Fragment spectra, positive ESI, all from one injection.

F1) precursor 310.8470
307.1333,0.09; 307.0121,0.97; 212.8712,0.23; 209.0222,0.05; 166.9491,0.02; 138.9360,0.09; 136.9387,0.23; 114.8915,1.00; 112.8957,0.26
Reads as inorganic or metal-containing ion. RT 0.4 min.

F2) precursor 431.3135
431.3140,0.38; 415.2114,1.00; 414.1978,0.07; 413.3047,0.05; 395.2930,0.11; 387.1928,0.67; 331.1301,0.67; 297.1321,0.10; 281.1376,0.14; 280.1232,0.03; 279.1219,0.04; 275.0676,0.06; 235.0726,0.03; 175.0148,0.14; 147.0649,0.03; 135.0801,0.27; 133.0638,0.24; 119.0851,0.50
Losses from the precursor: 2 H2O to 395.2930. Fragments with one fitting formula: 119.0851 C9H11+. No formula scored well. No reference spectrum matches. RT 0.7 min.

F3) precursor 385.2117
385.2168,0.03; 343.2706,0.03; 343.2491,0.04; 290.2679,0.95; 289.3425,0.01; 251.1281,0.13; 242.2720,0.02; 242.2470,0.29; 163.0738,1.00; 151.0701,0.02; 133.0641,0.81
Tentative composition C22H29N2O4+. RT 0.9 min.

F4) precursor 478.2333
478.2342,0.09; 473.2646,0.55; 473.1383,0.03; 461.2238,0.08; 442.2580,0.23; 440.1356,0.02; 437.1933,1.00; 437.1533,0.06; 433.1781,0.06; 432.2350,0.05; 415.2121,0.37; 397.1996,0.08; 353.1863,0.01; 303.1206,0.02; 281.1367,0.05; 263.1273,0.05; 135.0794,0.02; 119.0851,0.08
Losses from the precursor: HCl to 442.2580. Fragments with one fitting formula: 119.0851 C9H11+. No formula scored well. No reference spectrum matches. RT 0.9 min.

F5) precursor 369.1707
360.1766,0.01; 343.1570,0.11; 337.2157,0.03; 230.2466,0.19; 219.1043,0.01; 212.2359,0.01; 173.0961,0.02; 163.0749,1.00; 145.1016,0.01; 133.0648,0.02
Ranked ion formulas (unconfirmed): C23H21N4O+ 0.21; C22H26ClN2O+ 0.10. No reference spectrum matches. RT 1.0 min.

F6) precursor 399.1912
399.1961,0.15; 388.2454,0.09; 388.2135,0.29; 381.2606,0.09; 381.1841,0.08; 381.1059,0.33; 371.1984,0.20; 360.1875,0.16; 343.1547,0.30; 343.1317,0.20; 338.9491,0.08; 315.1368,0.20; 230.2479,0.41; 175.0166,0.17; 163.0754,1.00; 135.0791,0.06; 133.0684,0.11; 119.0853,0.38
Losses from the precursor: CO to 371.1984. C22H27N2O5+; most likely C22H26N2O5 as [M+H]+. No structure assigned. RT 1.0 min.

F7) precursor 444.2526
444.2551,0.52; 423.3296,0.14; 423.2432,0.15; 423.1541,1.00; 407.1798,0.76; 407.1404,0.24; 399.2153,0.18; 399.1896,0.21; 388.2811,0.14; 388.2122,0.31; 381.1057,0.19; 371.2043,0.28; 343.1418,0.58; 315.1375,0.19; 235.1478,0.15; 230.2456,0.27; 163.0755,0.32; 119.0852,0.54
Fragments with one fitting formula: 119.0852 C9H11+. No formula scored well. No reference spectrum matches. RT 1.0 min.

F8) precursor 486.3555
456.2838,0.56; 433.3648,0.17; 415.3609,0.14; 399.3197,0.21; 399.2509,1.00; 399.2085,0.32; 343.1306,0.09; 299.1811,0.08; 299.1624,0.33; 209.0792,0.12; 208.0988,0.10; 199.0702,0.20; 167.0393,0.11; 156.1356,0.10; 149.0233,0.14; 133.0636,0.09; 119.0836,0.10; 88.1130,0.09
Fragments with one fitting formula: 88.1130 C5H14N+. No formula scored well. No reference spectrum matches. RT 1.2 min.

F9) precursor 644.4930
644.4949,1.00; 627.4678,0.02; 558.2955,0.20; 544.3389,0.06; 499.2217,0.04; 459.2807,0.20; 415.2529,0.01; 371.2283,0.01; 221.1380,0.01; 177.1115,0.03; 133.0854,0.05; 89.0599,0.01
Losses from the precursor: NH3 to 627.4678. C32H70NO11+; most likely C32H66O11 as [M+NH4]+. No structure assigned. Class: Organooxygen compounds. RT 1.5 min.
Ranked candidates for C32H66O11 [M+NH4]+: CCCCCCCCCCCCOCCOCCOCCOCCOCCOCCOCCOCCOCCOCCO, p=0.35; CCCCCCCCCCC(C)OCCOCCOCCOCCOCCOCCOCCOCCOCCOCCO (in silico), p=0.03; other, p=0.62

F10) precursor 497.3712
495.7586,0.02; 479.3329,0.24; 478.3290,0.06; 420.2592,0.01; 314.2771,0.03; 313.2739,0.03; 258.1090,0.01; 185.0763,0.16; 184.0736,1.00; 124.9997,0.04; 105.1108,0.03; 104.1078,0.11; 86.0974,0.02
Fragments with one fitting formula: 104.1078 C5H14NO+. Ranked ion formulas (unconfirmed): C24H54N2O6P+ 0.13. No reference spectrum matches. RT 1.7 min.

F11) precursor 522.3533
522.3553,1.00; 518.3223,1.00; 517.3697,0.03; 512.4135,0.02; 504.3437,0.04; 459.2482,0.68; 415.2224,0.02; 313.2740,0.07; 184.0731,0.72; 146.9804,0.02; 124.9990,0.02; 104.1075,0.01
The ion is C26H53NO7P+. RT 1.7 min.

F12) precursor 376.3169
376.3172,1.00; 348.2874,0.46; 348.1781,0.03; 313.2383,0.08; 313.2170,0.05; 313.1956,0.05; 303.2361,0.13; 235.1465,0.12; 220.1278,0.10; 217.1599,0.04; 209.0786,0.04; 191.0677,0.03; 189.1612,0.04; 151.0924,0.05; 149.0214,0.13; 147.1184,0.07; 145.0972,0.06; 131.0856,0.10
Losses from the precursor: C2H4 to 348.2874. Fragments with one fitting formula: 131.0856 C10H11+. Ranked ion formulas (unconfirmed): C19H42N3O4+ 0.11. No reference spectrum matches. RT 2.0 min.

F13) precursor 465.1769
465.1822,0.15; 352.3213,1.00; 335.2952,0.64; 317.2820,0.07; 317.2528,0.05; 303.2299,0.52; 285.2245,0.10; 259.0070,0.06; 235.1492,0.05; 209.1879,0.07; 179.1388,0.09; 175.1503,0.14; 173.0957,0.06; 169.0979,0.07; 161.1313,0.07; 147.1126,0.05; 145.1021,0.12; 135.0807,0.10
Fragments with one fitting formula: 145.1021 C11H13+, 135.0807 C9H11O+. No formula scored well. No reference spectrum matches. RT 2.1 min.

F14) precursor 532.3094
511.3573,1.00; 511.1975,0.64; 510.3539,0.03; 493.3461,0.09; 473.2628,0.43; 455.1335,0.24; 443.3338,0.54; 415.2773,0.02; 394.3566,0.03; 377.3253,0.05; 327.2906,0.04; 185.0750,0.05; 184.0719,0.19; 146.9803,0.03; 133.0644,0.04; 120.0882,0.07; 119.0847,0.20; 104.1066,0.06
Fragments with one fitting formula: 119.0847 C9H11+, 104.1066 C5H14NO+. No formula scored well. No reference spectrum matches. RT 2.2 min.

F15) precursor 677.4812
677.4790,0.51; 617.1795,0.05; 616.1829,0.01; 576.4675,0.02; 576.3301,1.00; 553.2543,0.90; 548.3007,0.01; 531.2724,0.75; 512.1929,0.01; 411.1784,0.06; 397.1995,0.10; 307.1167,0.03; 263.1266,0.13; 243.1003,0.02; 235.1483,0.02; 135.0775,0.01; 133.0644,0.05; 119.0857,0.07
Tentative composition C34H70NaO11+. This ion alone may not settle the call. Some main peaks are unassigned, so the spectrum may be mixed. RT 2.2 min.

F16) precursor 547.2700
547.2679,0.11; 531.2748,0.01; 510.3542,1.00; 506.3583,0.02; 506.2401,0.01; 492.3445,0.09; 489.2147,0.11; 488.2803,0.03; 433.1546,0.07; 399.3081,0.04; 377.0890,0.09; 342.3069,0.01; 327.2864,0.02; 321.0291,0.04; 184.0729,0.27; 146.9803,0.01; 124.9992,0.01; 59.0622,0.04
Tentative composition C25H45N2O7P2+. This ion alone may not settle the call. Some main peaks are unassigned, so the spectrum may be mixed. RT 2.3 min.

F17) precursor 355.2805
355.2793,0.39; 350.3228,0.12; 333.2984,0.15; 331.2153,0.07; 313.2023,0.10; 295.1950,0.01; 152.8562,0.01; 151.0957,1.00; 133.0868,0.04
Tentative composition C19H40NaO4+. RT 2.3 min.
Ranked candidates for C19H40O4 [M+Na]+: 2-[2-(2-tridecoxyethoxy)ethoxy]ethanol, CCCCCCCCCCCCCOCCOCCOCCO, p=0.50; other, p=0.50

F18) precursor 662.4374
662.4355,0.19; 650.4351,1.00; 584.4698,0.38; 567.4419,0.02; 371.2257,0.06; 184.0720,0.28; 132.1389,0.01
Likely the lipid PS 28:0 (C34H66NO10P, [M+H-H2O]+). RT 2.4 min.

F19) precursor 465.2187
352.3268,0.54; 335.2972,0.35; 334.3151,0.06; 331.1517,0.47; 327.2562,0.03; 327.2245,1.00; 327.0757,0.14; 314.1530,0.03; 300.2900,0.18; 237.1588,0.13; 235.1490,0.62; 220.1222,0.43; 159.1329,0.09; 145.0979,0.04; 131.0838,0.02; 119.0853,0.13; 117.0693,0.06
Fragments with one fitting formula: 119.0853 C9H11+, 117.0693 C9H9+. No formula scored well. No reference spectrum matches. RT 2.4 min.

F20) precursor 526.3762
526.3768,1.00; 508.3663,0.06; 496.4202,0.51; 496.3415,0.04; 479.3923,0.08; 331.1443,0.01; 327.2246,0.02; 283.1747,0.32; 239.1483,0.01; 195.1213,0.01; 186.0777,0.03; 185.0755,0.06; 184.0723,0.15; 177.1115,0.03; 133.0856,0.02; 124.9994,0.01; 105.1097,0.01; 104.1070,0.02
Losses from the precursor: H2O to 508.3663. Tentative composition C26H55NO7P+. What was isolated is the M+2 isotope of that ion. RT 2.4 min.

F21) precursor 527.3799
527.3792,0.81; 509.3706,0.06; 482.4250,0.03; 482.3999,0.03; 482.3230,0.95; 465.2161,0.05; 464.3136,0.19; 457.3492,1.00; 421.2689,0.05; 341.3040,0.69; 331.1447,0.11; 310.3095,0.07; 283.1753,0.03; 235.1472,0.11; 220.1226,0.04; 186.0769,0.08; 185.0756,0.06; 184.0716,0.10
Losses from the precursor: C2H7N to 482.3230. Ranked ion formulas (unconfirmed): C27H51N4O6+ 0.08. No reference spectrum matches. RT 2.5 min.

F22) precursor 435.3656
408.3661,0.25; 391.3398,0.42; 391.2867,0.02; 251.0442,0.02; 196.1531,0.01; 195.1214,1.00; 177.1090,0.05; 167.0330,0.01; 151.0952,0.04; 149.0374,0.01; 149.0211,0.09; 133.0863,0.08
Fragments with one fitting formula: 133.0863 C6H13O3+. Ranked ion formulas (unconfirmed): C24H51O6+ 0.30. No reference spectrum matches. RT 2.7 min.

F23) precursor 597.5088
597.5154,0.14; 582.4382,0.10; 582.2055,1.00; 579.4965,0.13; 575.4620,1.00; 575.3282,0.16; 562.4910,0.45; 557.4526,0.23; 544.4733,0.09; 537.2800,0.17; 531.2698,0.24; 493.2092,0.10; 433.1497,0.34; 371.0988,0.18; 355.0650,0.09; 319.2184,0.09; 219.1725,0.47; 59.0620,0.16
Losses from the precursor: H2O to 579.4965. Tentative composition C36H69O6+. RT 3.1 min.

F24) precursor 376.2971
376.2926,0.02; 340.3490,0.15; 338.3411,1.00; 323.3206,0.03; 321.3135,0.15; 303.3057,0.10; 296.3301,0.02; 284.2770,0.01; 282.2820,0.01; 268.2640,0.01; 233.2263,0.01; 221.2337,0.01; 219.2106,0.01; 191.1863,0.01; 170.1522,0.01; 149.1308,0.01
Tentative composition C22H43KNO+. This ion alone may not settle the call. Some main peaks are unassigned, so the spectrum may be mixed. RT 4.5 min.

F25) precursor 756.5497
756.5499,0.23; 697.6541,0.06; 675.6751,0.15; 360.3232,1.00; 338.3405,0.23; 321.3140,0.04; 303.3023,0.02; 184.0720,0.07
Ranked ion formulas (unconfirmed): C42H79NO8P+ 0.11. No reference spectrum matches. RT 4.5 min.

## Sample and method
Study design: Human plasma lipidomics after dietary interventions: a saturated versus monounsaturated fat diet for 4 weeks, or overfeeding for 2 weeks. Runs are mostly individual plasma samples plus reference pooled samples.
This injection: run type: pooled QC
Dataset: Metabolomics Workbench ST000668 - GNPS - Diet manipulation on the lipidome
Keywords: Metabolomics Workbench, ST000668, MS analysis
